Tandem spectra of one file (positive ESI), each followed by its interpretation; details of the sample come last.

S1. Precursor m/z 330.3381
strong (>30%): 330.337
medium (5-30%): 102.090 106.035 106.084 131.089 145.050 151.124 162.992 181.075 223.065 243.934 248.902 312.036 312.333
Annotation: Tentative composition C20H44NO2+. Much of the strong signal is not assigned to this ion. Eluted at 387 s.

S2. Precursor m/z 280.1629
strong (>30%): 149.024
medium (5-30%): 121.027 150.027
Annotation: Tentatively Butyl isobutyl phthalate, CCCCOC(=O)c1ccccc1C(=O)OCC(C)C or a related isomer (C16H22O4, [M+H]+). Likely class: Benzene and substituted derivatives. What was isolated is the M+1 isotope of that ion. Confidence 0.51. Eluted at 418 s.

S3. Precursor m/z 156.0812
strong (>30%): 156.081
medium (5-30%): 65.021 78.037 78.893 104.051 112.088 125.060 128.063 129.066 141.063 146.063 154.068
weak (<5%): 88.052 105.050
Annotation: Tentative composition C11H10N+. Eluted at 841 s.

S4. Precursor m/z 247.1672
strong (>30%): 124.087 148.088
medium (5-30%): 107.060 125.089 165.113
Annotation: Tentative composition C12H19N6+. Confidence 0.74. Eluted at 31 s.
Assigned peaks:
- 107.060 C6H7N2+
- 124.087 C6H10N3+
- 148.088 C8H10N3+ (C4H9N3 lost)
- 165.113 C8H13N4+ (C4H6N2 lost)

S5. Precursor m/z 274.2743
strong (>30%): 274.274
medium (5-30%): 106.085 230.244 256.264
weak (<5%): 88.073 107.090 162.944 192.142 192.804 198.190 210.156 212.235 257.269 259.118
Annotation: The ion is C16H36NO2+. Eluted at 313 s.

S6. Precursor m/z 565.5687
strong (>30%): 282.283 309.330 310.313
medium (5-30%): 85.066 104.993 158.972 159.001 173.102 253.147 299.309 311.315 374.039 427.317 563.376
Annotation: The ion is C36H73N2O2+. A better scan would help confirm this. Much of the strong signal is not assigned to this ion. Eluted at 737 s.

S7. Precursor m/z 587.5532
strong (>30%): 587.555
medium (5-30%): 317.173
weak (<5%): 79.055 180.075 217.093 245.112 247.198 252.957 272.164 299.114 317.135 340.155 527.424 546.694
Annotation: The ion is C36H72N2NaO2+. Another ion of the same compound would help confirm this. Eluted at 736 s.

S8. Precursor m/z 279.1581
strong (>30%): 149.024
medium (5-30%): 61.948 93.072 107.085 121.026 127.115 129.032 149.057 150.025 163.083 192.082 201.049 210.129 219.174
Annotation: C16H23O4+; most likely C16H22O4 as [M+H]+. No structure assigned. Likely class: Benzene and substituted derivatives. Confidence 0.79. Eluted at 541 s.
Assigned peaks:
- 107.085 C8H11+
- 149.024 C8H5O3+

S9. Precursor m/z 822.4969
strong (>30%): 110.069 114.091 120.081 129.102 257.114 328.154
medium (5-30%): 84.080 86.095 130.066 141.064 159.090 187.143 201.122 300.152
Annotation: Fragments with one fitting formula: 130.066 C9H8N+, 86.095 C5H12N+, 84.080 C5H10N+. Eluted at 276 s.

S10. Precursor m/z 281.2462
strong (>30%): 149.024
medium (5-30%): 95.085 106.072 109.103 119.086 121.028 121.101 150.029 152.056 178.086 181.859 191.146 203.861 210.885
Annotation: The ion is C18H33O2+. A better scan would help confirm this. Much of the strong signal is not assigned to this ion. Eluted at 455 s.

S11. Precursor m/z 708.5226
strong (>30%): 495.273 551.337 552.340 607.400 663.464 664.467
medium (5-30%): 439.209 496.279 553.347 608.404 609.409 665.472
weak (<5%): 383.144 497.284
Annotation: Neutral losses: C2H7N to 663.464. Ranked ion formulas (unconfirmed): C37H75NO9P+ (score 0.14, explains 96%). Eluted at 656 s.

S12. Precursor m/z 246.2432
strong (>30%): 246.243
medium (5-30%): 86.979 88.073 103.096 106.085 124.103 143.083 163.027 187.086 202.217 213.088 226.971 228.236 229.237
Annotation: Tentative composition C14H32NO2+. Eluted at 273 s.

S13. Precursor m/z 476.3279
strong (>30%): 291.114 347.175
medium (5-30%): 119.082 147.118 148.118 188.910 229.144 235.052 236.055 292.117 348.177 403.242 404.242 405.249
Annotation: Tentative composition C30H42N3O2+. Confidence 0.87. Eluted at 559 s.
Assigned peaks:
- 119.082 C4H11N2O2+
- 147.118 C11H15+
- 291.114 C18H15N2O2+
- 347.175 C22H23N2O2+
- 403.242 C26H31N2O2+ (C4H11N lost)

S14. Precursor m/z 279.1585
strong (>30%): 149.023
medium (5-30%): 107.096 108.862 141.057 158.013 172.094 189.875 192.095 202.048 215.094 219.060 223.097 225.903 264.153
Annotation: Tentative composition C16H23O4+. Likely class: Benzene and substituted derivatives. Confidence 0.87. Eluted at 521 s.
Candidates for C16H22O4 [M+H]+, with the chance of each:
- 7% Diisobutyl phthalate, CC(C)COC(=O)c1ccccc1C(=O)OCC(C)C
- 5% Octyl hydrogen phthalate, CCCCCCCCOC(=O)c1ccccc1C(=O)O
- 4% Dibutyl terephthalate, CCCCOC(=O)c1ccc(C(=O)OCCCC)cc1
- 84% not listed
Assigned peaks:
- 149.023 C8H5O3+
- 223.097 C12H15O4+ (C4H8 lost)

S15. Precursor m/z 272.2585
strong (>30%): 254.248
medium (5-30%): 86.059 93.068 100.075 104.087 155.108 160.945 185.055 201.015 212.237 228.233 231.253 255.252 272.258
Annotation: C16H34NO2+; most likely C16H33NO2 as [M+H]+. No structure assigned. Confidence 0.74. Eluted at 321 s.
Assigned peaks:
- 86.059 C4H8NO+
- 100.075 C5H10NO+
- 212.237 C14H30N+ (C2H4O2 lost)
- 228.233 C14H30NO+ (C2H4O lost)
- 254.248 C16H32NO+ (H2O lost)
- 272.258 C16H34NO2+ (precursor)

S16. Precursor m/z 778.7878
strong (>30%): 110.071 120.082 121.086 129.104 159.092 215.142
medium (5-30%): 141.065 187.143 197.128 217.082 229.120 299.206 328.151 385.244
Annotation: Fragments with one fitting formula: 129.104 C6H13N2O+, 121.086 C5H13O3+. Eluted at 275 s.

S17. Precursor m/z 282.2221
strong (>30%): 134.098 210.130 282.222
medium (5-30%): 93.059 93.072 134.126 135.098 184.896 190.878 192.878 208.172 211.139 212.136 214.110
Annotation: Tentative composition C20H28N+. Eluted at 497 s.

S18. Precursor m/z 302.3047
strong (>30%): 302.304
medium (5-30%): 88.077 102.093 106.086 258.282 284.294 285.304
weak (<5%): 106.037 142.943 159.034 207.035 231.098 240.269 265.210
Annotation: Tentative composition C18H40NO2+. Eluted at 351 s.

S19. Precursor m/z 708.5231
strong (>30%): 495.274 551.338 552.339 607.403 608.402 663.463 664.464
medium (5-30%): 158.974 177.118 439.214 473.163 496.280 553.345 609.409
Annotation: Neutral losses: C2H7N to 663.463. Eluted at 658 s.

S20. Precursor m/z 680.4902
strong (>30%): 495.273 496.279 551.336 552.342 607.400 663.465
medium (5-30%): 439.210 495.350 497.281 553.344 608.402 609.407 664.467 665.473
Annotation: Neutral losses: NH3 to 663.465. Ranked ion formulas (unconfirmed): C42H66NO6+ (score 0.29, explains 94%). Eluted at 657 s.

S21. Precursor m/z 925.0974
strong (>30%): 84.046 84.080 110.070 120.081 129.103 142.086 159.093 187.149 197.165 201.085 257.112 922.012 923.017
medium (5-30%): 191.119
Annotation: Fragments with one fitting formula: 84.080 C5H10N+, 84.046 C4H6NO+. Eluted at 277 s.

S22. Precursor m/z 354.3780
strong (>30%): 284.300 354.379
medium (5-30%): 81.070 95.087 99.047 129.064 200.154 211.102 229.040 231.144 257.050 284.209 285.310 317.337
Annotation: Fragments with one fitting formula: 95.087 C7H11+. Eluted at 571 s.

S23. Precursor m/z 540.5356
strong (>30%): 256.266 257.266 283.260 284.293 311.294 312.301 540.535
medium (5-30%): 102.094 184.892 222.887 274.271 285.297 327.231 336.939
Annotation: Tentative composition C34H70NO3+. Much of the strong signal is not assigned to this ion. Eluted at 557 s.

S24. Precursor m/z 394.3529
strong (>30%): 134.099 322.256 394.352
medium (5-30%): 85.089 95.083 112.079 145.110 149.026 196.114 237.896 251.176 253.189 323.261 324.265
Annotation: Tentative composition C21H48NO5+. The call may need more than this one scan. Eluted at 591 s.

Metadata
Mass spectrometer: maXis
Sample metadata: run type: blank; method: RPLC positive mode, maXis impact HD
Dataset: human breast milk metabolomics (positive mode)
